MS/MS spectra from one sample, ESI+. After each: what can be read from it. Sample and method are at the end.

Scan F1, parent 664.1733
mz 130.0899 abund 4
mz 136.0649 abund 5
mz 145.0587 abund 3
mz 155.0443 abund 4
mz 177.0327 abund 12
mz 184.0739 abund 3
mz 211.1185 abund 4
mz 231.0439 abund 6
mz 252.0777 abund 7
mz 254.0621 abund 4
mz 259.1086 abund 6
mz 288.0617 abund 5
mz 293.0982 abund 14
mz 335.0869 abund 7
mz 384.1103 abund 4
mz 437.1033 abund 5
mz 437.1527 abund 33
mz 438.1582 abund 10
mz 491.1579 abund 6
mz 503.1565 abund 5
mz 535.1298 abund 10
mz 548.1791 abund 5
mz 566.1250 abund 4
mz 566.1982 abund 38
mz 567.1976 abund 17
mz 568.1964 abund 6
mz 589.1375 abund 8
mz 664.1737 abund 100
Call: Mass differences fit H3PO4 to 566.1982, C5H7NO3 to 535.1298. Formula: undetermined. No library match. RT = 2.8 min

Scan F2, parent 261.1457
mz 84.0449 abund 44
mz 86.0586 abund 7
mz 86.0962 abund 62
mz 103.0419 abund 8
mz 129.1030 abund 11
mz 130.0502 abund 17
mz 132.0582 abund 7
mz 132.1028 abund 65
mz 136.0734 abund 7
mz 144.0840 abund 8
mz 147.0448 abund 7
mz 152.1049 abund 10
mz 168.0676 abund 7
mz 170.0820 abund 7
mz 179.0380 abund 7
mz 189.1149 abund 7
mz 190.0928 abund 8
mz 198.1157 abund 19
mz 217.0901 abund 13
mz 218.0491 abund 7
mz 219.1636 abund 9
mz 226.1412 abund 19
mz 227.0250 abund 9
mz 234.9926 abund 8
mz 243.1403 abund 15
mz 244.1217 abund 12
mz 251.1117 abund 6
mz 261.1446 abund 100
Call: [M+H]+ of C11H20N2O5; a weak lead is gamma-Glutamylleucine, CC(C)CC(NC(=O)CCC(N)C(=O)O)C(=O)O or something close to it. Class: Carboxylic acids and derivatives. RT = 2.8 min.
Possible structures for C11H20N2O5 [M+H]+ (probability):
gamma-Glutamylleucine, CC(C)CC(NC(=O)CCC(N)C(=O)O)C(=O)O: 0.43
gamma-Glu-Ile, CCC(C)C(NC(=O)CCC(N)C(=O)O)C(=O)O: 0.20
2-[[(4S)-4-amino-4-carboxybutanoyl]amino]hexanoic acid, CCCCC(NC(=O)CCC(N)C(=O)O)C(=O)O: 0.08
other: 0.29
Peak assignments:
84.0449 = C4H6NO+ (loss of C7H15NO4)
86.0962 = C5H12N+ (loss of C6H9NO5)
103.0419 = C7H5N+•
129.1030 = C6H13N2O+ (loss of C5H8O4)
130.0502 = C5H8NO3+ (loss of C6H13NO2)
132.0582 = C9H8O+•
132.1028 = C6H14NO2+ (loss of C5H7NO3)
147.0448 = C9H7O2+ (loss of C2H14N2O3)
170.0820 = C8H12NO3+ (loss of C3H9NO2)
261.1446 = precursor

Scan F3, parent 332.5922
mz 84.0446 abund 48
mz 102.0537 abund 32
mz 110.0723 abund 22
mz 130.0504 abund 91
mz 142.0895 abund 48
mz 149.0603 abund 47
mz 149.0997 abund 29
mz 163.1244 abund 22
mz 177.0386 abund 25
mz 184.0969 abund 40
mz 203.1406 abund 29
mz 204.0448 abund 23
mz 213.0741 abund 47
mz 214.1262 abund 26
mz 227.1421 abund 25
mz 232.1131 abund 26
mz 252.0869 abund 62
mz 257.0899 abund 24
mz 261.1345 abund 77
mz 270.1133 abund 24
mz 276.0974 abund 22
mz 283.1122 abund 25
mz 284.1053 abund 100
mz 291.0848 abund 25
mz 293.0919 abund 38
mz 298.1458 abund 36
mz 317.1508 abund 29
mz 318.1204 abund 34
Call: Fragments with one fitting formula: 130.0504 C5H8NO3+, 84.0446 C4H6NO+. Often a marker: 84.0446 (glutamate or glutamine fragment); isomers are possible. Formula: undetermined. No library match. RT = 2.8 min

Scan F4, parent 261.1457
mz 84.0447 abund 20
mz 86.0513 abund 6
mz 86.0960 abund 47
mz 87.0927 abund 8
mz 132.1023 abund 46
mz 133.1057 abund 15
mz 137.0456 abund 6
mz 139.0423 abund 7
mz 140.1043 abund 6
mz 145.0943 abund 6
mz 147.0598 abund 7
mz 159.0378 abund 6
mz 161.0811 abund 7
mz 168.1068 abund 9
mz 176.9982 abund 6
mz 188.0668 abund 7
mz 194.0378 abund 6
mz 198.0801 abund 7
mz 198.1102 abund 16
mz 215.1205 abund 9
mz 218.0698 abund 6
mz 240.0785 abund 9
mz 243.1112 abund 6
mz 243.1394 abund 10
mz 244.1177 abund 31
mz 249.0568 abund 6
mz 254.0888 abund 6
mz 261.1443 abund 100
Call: [M+H]+ of C11H20N2O5; a weak lead is gamma-Glutamylleucine, CC(C)CC(NC(=O)CCC(N)C(=O)O)C(=O)O or something close to it. Class: Carboxylic acids and derivatives. RT = 2.8 min.
Possible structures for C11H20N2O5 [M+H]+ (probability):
gamma-Glutamylleucine, CC(C)CC(NC(=O)CCC(N)C(=O)O)C(=O)O: 0.42
gamma-Glu-Ile, CCC(C)C(NC(=O)CCC(N)C(=O)O)C(=O)O: 0.26
2-[[(4S)-4-amino-4-carboxybutanoyl]amino]hexanoic acid, CCCCC(NC(=O)CCC(N)C(=O)O)C(=O)O: 0.07
other: 0.25
Peak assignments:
84.0447 = C4H6NO+ (loss of C7H15NO4)
86.0960 = C5H12N+ (loss of C6H9NO5)
87.0927 = C4H11N2+ (loss of C7H10O5)
132.1023 = C6H14NO2+ (loss of C5H7NO3)
137.0456 = C4H9O5+ (loss of C7H12N2)
161.0811 = C7H13O4+ (loss of C4H8N2O)
243.1112 = C11H17NO5+•
244.1177 = C11H18NO5+ (loss of NH3)
261.1443 = precursor

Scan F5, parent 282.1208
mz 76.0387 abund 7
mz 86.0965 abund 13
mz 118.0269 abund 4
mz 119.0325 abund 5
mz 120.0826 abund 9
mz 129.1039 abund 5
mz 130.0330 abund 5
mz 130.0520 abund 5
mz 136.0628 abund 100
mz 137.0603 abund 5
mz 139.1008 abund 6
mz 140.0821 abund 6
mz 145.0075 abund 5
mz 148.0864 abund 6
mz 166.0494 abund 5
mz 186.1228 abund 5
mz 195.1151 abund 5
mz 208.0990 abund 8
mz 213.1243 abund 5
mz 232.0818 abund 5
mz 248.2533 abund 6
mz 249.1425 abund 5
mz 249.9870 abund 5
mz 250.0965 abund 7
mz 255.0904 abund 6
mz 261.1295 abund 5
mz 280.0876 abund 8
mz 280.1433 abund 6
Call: Ion formula probably C11H16N5O4+. RT = 2.9 min.
Peak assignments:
76.0387 = C2H6NO2+
86.0965 = C5H12N+ (loss of C6H4N4O4)
136.0628 = C5H6N5+ (loss of C6H10O4)
137.0603 = C8H9O2+ (loss of C3H7N5O2)
140.0821 = C6H10N3O+ (loss of C5H6N2O3)
148.0864 = C8H10N3+ (loss of C3H6N2O4)
166.0494 = C8H8NO3+ (loss of C3H8N4O)
186.1228 = C8H16N3O2+ (loss of C3N2O2)
232.0818 = C10H10N5O2+ (loss of CH6O2)

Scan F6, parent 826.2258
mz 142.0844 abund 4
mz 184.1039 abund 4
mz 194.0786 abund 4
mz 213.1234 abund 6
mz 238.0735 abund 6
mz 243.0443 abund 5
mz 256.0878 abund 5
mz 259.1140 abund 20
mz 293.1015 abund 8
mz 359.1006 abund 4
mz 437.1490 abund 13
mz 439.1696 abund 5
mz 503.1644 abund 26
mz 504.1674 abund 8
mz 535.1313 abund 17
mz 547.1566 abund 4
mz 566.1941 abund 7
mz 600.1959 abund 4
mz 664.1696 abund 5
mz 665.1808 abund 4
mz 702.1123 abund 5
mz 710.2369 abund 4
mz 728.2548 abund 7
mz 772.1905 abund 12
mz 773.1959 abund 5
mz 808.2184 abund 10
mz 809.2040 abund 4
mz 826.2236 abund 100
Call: Mass differences fit NH3 to 809.2040, H2O to 808.2184, 3 H2O to 772.1905, C6H10O5 to 664.1696. Formula: undetermined. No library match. RT = 2.9 min

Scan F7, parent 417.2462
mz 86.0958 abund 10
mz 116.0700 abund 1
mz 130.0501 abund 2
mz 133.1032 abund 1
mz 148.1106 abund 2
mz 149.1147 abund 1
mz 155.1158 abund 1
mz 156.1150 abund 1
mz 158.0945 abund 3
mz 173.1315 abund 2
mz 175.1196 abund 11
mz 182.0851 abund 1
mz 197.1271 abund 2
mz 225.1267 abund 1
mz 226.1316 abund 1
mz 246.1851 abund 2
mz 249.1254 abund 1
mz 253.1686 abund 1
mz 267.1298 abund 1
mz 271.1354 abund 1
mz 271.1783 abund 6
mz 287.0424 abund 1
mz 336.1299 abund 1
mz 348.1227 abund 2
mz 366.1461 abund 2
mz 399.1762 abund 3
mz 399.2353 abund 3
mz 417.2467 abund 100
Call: Ion formula probably C17H33N6O6+. RT = 2.9 min.
Possible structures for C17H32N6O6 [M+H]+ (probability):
CC(C)CC(NC(=O)CCC(N)C(=O)O)C(=O)NC(CCCN=C(N)N)C(=O)O: 0.14
glutamylisoleucylarginine, CCC(C)C(NC(=O)C(N)CCC(=O)O)C(=O)NC(CCCN=C(N)N)C(=O)O: 0.06
other: 0.80
Peak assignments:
86.0958 = C5H12N+
116.0700 = C5H10NO2+
130.0501 = C5H8NO3+
173.1315 = C13H17+
175.1196 = C6H15N4O2+
182.0851 = C12H10N2+•
197.1271 = C8H15N5O+•
253.1686 = C14H23NO3+•
267.1298 = C8H19N4O6+ (loss of C9H14N2)
271.1354 = C6H19N6O6+ (loss of C11H14)
399.2353 = C17H31N6O5+ (loss of H2O)
417.2467 = precursor

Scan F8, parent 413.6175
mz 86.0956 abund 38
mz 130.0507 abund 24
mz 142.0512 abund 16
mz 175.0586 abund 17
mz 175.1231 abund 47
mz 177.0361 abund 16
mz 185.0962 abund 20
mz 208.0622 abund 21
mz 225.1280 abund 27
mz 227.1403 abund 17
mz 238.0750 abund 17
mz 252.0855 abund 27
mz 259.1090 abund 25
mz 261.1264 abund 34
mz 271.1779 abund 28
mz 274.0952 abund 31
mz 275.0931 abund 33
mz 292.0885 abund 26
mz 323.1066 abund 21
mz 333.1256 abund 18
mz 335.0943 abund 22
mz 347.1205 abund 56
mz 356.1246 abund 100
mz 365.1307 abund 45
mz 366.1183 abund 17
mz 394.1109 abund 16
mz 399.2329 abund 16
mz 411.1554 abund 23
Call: Fragments with one fitting formula: 130.0507 C5H8NO3+, 86.0956 C5H12N+. Often a marker: 86.0956 (leucine or isoleucine immonium); isomers are possible. Formula: undetermined. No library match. RT = 2.9 min

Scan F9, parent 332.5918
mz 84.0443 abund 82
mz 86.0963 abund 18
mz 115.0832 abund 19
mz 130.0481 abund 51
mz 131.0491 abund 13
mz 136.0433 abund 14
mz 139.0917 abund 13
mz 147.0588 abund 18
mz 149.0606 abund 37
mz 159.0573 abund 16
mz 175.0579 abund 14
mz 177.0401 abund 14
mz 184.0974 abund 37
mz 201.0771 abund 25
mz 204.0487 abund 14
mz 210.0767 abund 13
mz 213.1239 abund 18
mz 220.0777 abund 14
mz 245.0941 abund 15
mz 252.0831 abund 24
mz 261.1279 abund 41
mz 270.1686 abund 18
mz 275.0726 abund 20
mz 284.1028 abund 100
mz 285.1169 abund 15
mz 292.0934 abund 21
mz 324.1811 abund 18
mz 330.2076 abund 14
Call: Fragments with one fitting formula: 86.0963 C5H12N+, 84.0443 C4H6NO+. Often a marker: 86.0963 (leucine or isoleucine immonium), 84.0443 (glutamate or glutamine fragment); isomers are possible. Formula: undetermined. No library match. RT = 2.9 min

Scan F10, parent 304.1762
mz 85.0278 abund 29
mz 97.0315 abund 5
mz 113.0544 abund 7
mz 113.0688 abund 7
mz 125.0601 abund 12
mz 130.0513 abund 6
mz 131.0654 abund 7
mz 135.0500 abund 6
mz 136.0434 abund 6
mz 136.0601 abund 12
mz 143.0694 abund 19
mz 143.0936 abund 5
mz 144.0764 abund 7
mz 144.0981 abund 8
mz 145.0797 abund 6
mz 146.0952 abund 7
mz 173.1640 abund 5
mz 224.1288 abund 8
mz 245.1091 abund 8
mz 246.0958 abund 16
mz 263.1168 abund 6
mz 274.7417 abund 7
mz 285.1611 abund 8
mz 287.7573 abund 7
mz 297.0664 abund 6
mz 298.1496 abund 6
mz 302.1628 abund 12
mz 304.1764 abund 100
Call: Ion C14H26NO6+, likely [M+H]+ of C14H25NO6; structure open. RT = 2.9 min

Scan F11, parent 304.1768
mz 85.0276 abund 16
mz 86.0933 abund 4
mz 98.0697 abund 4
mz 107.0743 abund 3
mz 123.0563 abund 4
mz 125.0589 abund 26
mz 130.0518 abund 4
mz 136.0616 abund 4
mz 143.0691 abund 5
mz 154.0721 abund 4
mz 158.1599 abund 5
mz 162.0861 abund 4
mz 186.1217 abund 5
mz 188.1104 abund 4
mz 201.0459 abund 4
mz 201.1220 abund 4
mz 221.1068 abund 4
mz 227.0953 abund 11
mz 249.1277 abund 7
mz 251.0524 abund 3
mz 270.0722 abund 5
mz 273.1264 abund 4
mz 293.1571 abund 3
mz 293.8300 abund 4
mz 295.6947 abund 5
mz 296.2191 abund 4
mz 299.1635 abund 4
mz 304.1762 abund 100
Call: Ion formula probably C14H26NO6+. A better scan would help confirm this. RT = 2.9 min

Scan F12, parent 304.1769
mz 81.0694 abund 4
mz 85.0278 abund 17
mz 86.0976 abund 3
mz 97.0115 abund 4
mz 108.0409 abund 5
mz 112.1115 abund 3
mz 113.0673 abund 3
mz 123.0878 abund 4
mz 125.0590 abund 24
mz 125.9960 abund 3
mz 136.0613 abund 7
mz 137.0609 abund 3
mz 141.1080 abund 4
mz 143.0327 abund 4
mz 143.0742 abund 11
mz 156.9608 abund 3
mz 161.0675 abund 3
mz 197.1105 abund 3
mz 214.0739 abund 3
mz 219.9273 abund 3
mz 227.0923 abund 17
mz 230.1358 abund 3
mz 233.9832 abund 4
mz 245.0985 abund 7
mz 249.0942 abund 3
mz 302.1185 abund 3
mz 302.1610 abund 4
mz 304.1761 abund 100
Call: Probably CAR 7:1;O2, C14H25NO6, as [M+H]+. RT = 2.9 min.
Peak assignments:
81.0694 = C6H9+
85.0278 = C4H5O2+
86.0976 = C5H12N+
112.1115 = C7H14N+ (loss of C7H12O6)
125.0590 = C7H9O2+ (loss of C7H17NO4)
136.0613 = C4H10NO4+ (loss of C10H16O2)
137.0609 = C8H9O2+ (loss of C6H17NO4)
143.0742 = C10H9N+•
227.0923 = C11H15O5+ (loss of C3H11NO)
304.1761 = precursor

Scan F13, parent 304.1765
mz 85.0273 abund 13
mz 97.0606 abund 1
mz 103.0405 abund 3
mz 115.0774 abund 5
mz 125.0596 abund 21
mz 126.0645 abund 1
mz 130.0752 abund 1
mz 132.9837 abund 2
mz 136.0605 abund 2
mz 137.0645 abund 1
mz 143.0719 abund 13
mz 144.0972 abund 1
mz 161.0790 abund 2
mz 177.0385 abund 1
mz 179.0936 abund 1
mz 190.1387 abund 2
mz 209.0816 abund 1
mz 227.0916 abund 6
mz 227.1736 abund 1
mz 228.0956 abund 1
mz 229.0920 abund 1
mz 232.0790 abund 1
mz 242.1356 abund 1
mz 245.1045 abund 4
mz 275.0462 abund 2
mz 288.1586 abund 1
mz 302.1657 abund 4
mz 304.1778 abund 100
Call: A weak lead: CAR 7:1;O2, C14H25NO6, [M+H]+. A better scan would help confirm this. RT = 3.0 min.
Peak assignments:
85.0273 = C4H5O2+
125.0596 = C7H9O2+ (loss of C7H17NO4)
136.0605 = C4H10NO4+ (loss of C10H16O2)
177.0385 = C6H9O6+ (loss of C8H17N)
209.0816 = C11H13O4+ (loss of C3H13NO2)
227.0916 = C11H15O5+ (loss of C3H11NO)
304.1778 = precursor

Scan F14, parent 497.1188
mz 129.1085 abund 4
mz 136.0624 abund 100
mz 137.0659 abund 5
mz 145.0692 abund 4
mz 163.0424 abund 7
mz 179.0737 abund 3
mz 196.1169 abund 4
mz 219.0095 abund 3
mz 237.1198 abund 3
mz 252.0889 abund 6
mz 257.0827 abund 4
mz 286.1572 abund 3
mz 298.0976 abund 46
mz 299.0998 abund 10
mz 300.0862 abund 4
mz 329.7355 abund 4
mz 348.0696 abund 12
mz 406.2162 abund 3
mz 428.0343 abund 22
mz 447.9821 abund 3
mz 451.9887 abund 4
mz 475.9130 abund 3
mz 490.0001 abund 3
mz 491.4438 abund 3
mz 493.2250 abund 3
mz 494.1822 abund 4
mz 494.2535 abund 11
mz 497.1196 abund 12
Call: Ion formula probably C18H22N6O9P+. A better scan would help confirm this. RT = 3.0 min.
Possible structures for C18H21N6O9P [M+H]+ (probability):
2-Amino-3-hydroxy-4-methylbenzoyl-AMP, Cc1ccc(C(=O)OP(=O)(O)OCC2OC(n3cnc4c(N)ncnc43)C(O)C2O)c(N)c1O: 0.27
Cc1ncc(COP(=O)(O)OC2C(CO)OC(n3cnc4c(N)ncnc43)C2O)c(C=O)c1O: 0.04
other: 0.69

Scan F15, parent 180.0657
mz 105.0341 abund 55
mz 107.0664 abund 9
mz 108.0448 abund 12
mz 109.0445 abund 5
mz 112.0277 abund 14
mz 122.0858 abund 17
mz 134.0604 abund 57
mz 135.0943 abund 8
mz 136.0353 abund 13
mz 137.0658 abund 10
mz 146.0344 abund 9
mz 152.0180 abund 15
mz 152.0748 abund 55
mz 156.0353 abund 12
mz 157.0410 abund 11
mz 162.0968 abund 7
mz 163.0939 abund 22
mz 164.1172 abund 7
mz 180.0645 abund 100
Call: Ion C9H10NO3+, likely [M+H]+ of C9H9NO3; structure open. RT = 3.0 min

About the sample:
Species: Mus musculus
Instrument: maXis
This injection: treatment: poly I:C, no Streptococcus; material: liver
Study: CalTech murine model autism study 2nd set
